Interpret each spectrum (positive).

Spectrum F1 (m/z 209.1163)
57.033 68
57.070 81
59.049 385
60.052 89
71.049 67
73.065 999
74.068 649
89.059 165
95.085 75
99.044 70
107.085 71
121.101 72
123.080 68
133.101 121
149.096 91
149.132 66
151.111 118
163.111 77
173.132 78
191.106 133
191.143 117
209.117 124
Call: C12H17O3+; most likely C12H16O3 as [M+H]+. No structure assigned. Retention time: 16.3 min.
Peak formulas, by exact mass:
- 209.117 C12H17O3+ (precursor)
- 191.106 C12H15O2+ (H2O lost)
- 163.111 C11H15O+ (CH2O2 lost)
- 151.111 C10H15O+ (C2H2O2 lost)
- 149.096 C10H13O+ (C2H4O2 lost)
- 133.101 C10H13+ (C2H4O3 lost)
- 123.080 C8H11O+ (C4H6O2 lost)
- 121.101 C9H13+ (C3H4O3 lost)
- 107.085 C8H11+
- 99.044 C5H7O2+
- 95.085 C7H11+
- 73.065 C4H9O+
- 71.049 C4H7O+
- 59.049 C3H7O+
- 57.070 C4H9+
- 57.033 C3H5O+

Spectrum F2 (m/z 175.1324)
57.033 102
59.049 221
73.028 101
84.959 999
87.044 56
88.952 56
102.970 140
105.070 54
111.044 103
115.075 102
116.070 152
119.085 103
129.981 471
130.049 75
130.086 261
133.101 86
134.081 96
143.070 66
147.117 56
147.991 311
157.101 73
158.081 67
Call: Ion formula probably C9H19O3+. May be an in-source fragment. Some main peaks are unassigned, so the spectrum may be mixed. Retention time: 16.2 min.

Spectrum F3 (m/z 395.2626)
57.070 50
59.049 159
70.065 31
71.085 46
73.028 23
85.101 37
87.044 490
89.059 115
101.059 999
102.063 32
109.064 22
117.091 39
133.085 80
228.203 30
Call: C19H39O8+; most likely C19H38O8 as [M+H]+. No structure assigned. Retention time: 16.3 min.
Peak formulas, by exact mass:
- 133.085 C6H13O3+
- 101.059 C5H9O2+
- 89.059 C4H9O2+
- 87.044 C4H7O2+
- 71.085 C5H11+
- 59.049 C3H7O+
- 57.070 C4H9+

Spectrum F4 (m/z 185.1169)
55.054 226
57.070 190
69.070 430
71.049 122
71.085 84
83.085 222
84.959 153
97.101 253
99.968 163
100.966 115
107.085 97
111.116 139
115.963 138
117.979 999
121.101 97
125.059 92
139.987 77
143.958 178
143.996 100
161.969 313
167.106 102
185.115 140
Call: C10H17O3+; most likely C10H16O3 as [M+H]+. No structure assigned. Some main peaks are unassigned, so the spectrum may be mixed. Retention time: 16.2 min.

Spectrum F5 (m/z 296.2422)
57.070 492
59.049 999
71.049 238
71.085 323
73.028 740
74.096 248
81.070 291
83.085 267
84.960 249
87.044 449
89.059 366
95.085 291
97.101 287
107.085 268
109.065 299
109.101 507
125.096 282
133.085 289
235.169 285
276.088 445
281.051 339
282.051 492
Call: Ion formula C14H34NO5+; adduct and structure open. A better scan would help confirm this. Retention time: 16.2 min.
Peak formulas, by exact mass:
- 133.085 C6H13O3+
- 125.096 C8H13O+
- 109.101 C8H13+
- 109.065 C7H9O+
- 107.085 C8H11+
- 97.101 C7H13+
- 95.085 C7H11+
- 89.059 C4H9O2+
- 87.044 C4H7O2+
- 83.085 C6H11+
- 81.070 C6H9+
- 73.028 C3H5O2+
- 71.085 C5H11+
- 71.049 C4H7O+
- 59.049 C3H7O+
- 57.070 C4H9+

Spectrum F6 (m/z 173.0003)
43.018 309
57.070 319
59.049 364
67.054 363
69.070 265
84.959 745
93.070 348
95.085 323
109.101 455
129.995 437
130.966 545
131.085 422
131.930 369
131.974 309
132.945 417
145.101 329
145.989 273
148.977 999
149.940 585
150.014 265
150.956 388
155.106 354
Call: Neutral losses: HCN to 145.989, HNCO to 129.995. Fragments with one fitting formula: 43.018 C2H3O+. Formula: undetermined. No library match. Retention time: 16.3 min.

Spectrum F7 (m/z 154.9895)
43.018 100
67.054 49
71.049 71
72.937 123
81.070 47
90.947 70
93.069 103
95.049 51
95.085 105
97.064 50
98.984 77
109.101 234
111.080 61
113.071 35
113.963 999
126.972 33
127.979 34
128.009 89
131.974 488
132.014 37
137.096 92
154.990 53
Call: Reads as iron adduct ion (FeC4H7N2O+). Retention time: 16.4 min.

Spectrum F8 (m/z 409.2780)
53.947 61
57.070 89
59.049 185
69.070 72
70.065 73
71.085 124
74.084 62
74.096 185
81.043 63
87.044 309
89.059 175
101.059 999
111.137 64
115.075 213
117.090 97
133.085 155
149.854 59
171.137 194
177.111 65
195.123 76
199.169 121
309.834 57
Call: Ion formula probably C20H41O8+. This spectrum alone may not be enough to confirm it. Retention time: 16.4 min.
Peak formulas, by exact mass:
- 199.169 C12H23O2+
- 195.123 C8H19O5+
- 177.111 C8H17O4+
- 171.137 C10H19O2+
- 133.085 C6H13O3+
- 117.090 C6H13O2+
- 115.075 C6H11O2+
- 101.059 C5H9O2+
- 89.059 C4H9O2+
- 87.044 C4H7O2+
- 71.085 C5H11+
- 69.070 C5H9+
- 59.049 C3H7O+
- 57.070 C4H9+

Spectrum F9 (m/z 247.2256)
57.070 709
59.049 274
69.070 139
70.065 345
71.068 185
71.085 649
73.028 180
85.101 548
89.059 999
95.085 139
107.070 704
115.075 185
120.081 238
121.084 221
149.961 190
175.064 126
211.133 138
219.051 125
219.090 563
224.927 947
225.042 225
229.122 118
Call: Fragments with one fitting formula: 107.070 C4H11O3+, 89.059 C4H9O2+, 85.101 C6H13+, 71.085 C5H11+, 59.049 C3H7O+, 57.070 C4H9+. Possible markers: 89.059 (polyethylene glycol unit). Formula: undetermined. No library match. Retention time: 16.2 min.

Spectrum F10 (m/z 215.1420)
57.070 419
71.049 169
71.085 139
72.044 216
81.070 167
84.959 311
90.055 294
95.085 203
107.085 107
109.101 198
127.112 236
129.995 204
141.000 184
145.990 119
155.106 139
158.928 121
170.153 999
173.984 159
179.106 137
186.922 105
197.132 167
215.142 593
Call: Ion formula probably C15H19O+. Some main peaks are unassigned, so the spectrum may be mixed. Retention time: 16.3 min.

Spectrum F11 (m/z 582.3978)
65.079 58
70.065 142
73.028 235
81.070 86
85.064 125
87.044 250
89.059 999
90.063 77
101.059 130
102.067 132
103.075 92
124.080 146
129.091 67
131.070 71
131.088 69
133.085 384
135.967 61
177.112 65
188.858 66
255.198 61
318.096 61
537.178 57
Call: Tentative formulas, best first: C32H56NO8+ (77% of fragment height). Under C32H56NO8+: peaks explained: 131.070 C6H11O3+, 129.091 C7H13O2+, 103.075 C5H11O2+, 101.059 C5H9O2+, 87.044 C4H7O2+, 85.064 C5H9O+, 81.070 C6H9+, 73.028 C3H5O2+. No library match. Retention time: 16.3 min.

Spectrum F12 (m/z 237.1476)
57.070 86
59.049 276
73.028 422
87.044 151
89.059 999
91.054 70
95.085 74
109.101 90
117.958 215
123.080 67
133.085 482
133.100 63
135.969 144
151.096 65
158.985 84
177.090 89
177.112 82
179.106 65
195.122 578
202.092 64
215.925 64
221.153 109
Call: C14H21O3+; most likely C14H20O3 as [M+H]+. No structure assigned. Retention time: 16.4 min.
Peak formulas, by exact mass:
- 179.106 C11H15O2+ (C3H6O lost)
- 177.090 C11H13O2+ (C3H8O lost)
- 133.100 C10H13+
- 123.080 C8H11O+
- 109.101 C8H13+
- 95.085 C7H11+
- 91.054 C7H7+
- 87.044 C4H7O2+
- 73.028 C3H5O2+
- 59.049 C3H7O+
- 57.070 C4H9+

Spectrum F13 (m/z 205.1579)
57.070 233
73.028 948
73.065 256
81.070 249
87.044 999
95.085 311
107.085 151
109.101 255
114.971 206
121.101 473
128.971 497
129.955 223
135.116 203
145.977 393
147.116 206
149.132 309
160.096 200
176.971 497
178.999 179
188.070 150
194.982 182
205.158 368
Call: Ion formula C14H21O+; adduct and structure open. Some main peaks are unassigned, so the spectrum may be mixed. Retention time: 16.4 min.

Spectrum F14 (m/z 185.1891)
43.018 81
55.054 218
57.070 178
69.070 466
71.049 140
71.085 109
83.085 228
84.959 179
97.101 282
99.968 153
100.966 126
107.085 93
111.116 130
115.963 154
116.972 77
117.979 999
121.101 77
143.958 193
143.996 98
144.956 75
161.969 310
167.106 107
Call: C12H25O+; most likely C12H24O as [M+H]+. No structure assigned. Some main peaks are unassigned, so the spectrum may be mixed. Retention time: 16.3 min.

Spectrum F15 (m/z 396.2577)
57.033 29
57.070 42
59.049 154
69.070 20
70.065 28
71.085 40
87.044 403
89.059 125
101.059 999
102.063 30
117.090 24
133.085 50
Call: Tentative formulas, best first: C18H38NO8+ (83% of fragment height). If right, neutral C18H34O8, [M+NH4]+. Under C18H38NO8+: fragment formulas: 133.085 C6H13O3+, 101.059 C5H9O2+, 89.059 C4H9O2+, 87.044 C4H7O2+, 71.085 C5H11+, 59.049 C3H7O+, 57.070 C4H9+. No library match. Retention time: 16.4 min.

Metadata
Organism or sample type: Archangium primigenium
Instrument: Orbitrap Fusion
Method: Orbitrap Fusion
Title: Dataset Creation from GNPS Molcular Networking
